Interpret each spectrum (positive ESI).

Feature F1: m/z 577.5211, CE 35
40-100%: 577.520 [precursor]
10-40%: 81.070 [C6H9+] 87.044 [C4H7O2+] 89.060 95.086 [C7H11+] 133.086
0-10%: 73.028 [C3H5O2+] 81.033 [C5H5O+] 83.086 [C6H11+] 86.099 111.928 128.128 135.117 [C10H15+] 177.112 198.110 221.239 265.253 [C18H33O+] 476.213 494.054
Which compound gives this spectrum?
C37H69O4+; most likely C37H70O5 as [M+H-H2O]+. No structure assigned. tR 12.9 min.

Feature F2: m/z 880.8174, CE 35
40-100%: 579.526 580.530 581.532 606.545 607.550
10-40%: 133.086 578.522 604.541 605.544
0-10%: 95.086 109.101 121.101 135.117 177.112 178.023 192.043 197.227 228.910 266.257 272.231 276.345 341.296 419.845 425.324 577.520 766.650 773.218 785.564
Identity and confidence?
Small ions: 121.101 C9H13+, 109.101 C8H13+, 95.086 C7H11+. tR 12.9 min.

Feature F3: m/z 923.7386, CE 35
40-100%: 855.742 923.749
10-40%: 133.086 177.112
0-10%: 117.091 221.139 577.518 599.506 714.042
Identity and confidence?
Small ions: 117.091 C6H13O2+. The spectrum may be mixed. tR 12.9 min.

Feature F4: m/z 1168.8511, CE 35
40-100%: 133.086 177.112 1152.828
10-40%: 117.091 [C6H13O2+] 131.070 [C6H11O3+] 134.089 175.097 [C8H15O4+] 216.923 277.168 [C16H23NO3+•] 283.176 [C12H27O7+] 341.342 [C22H45O2+] 385.368 [C24H49O3+] 507.083 669.767 907.776 976.550
0-10%: 133.948 149.078 183.154 221.139 [C10H21O5+] 229.998 243.767 322.177 330.713 362.399 575.338 582.807 734.894
Best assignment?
[M+NH4]+ of C58H118O21; a weak lead is CCCCCCCCCCCCCCCCCCOCCOCCOCCOCCOCCOCCOCCOCCOCCOCCOCCOCCOCCOCCOCCOCCOCCOCCOCCOCCO or something close to it. tR 13.0 min.
Structure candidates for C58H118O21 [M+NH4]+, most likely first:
  CCCCCCCCCCCCCCCCCCOCCOCCOCCOCCOCCOCCOCCOCCOCCOCCOCCOCCOCCOCCOCCOCCOCCOCCOCCOCCO, p=0.40
  CCCCCCCCCCCCCCCCCCCCOCCOCCOCCOCCOCCOCCOCCOCCOCCOCCOCCOCCOCCOCCOCCOCCOCCOCCOCCOO, p=0.05
  other, p=0.55

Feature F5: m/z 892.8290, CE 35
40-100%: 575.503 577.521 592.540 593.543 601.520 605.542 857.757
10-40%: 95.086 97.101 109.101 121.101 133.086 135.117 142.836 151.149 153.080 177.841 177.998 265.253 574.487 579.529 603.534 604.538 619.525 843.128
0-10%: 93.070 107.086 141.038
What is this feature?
Best ion formula, uncertain: C56H108NO6+. What was isolated is the M+2 isotope of that ion. tR 13.0 min.

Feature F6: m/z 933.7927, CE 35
40-100%: 933.790 [precursor]
0-10%: 95.049 [C6H7O+] 95.085 [C7H11+] 97.101 [C7H13+] 107.086 [C8H11+] 109.101 [C8H13+] 119.086 [C9H11+] 121.101 [C9H13+] 135.117 [C10H15+] 149.133 [C11H17+] 161.132 [C12H17+] 205.197 265.253 [C18H33O+] 277.217 [C18H29O2+] 403.045 474.955 599.503 600.507 602.524 603.532 [C37H72NaO4+] 604.539 615.497 616.504 629.552 [C41H73O4+] 634.509 651.532 [C41H72NaO4+] 845.131 882.764
Best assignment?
Best ion formula, uncertain: C59H106NaO6+. The spectrum may be mixed. tR 13.0 min.

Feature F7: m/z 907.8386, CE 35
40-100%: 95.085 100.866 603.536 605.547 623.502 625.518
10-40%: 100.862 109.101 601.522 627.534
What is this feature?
Small ions: 109.101 C8H13+, 95.085 C7H11+. tR 13.0 min.

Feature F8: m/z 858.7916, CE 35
40-100%: 601.520 [C39H69O4+]
10-40%: 575.504 [C37H67O4+]
0-10%: 95.085 [C7H11+] 133.086 573.489 [C37H65O4+]
Identity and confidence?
Best ion formula, uncertain: C55H104NO5+. tR 13.1 min.

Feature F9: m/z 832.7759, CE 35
40-100%: 575.504 [C37H67O4+]
10-40%: 89.060 133.086 547.473 [C35H63O4+]
0-10%: 95.085 [C7H11+] 109.101 [C8H13+] 177.112 240.269 [C16H34N+] 549.488 [C35H65O4+]
Identity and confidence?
C53H102NO5+; most likely C53H98O5 as [M+NH4]+. No structure assigned. The spectrum may be mixed. tR 13.1 min.

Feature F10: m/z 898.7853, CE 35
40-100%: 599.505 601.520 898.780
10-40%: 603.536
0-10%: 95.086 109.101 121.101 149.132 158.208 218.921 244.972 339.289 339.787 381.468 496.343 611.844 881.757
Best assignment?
Small ions: 121.101 C9H13+, 95.086 C7H11+. tR 13.1 min.

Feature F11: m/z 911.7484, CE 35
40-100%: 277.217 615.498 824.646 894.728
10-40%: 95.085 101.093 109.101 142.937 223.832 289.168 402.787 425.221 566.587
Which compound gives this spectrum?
Best ion formula, uncertain: C56H104KO6+. This ion alone may not settle the call. tR 13.1 min.

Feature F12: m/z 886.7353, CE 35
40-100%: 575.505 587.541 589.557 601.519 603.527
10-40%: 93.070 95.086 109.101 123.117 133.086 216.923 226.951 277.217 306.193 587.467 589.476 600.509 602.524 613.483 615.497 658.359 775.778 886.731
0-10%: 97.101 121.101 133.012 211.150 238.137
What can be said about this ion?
Small ions: 123.117 C9H15+, 121.101 C9H13+, 109.101 C8H13+, 97.101 C7H13+, 95.086 C7H11+, 93.070 C7H9+. tR 13.1 min.

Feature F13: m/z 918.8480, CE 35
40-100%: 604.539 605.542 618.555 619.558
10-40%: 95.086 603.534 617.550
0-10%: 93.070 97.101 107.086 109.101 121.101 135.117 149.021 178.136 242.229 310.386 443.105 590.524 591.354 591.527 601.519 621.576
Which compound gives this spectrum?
Ion formula C58H112NO6+; adduct and structure open. tR 13.1 min.

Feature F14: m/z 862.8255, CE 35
40-100%: 563.503 [C36H67O4+] 577.518 [C37H69O4+] 589.518
10-40%: 95.085 [C7H11+] 97.101 [C7H13+]
0-10%: 109.101 [C8H13+] 133.086 135.117 [C10H15+] 137.133 [C10H17+] 549.488 [C35H65O4+] 562.528 563.549 564.544 565.548 590.558 591.566
Which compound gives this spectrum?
Best ion formula, uncertain: C55H108NO5+. The spectrum may be mixed. tR 13.1 min.

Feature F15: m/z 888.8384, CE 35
40-100%: 589.521 [C38H69O4+] 603.536 [C39H71O4+]
10-40%: 95.086 [C7H11+] 97.101 [C7H13+] 133.086 177.112 264.269 [C18H34N+] 575.505 [C37H67O4+] 590.562 591.566
0-10%: 109.101 [C8H13+] 117.091 [C6H13O2+] 121.101 [C9H13+] 123.117 [C9H15+] 135.117 [C10H15+] 221.139 243.211 [C18H27+] 257.795 265.252 [C18H33O+] 277.216 [C18H29O2+] 363.125 587.503 588.543 591.527 602.523 617.553 [C40H73O4+] 659.064 870.860
Annotation?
Best ion formula, uncertain: C57H110NO5+. This scan alone may not settle the call. The spectrum may be mixed. tR 13.2 min.

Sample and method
Mass spectrometer: Obitrap ID-X Tribrid
Study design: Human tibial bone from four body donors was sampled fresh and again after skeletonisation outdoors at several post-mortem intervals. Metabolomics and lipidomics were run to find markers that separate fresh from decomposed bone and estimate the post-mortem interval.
Run type: pooled QC
Method: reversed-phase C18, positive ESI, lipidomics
Run details: material: Bone
Dataset: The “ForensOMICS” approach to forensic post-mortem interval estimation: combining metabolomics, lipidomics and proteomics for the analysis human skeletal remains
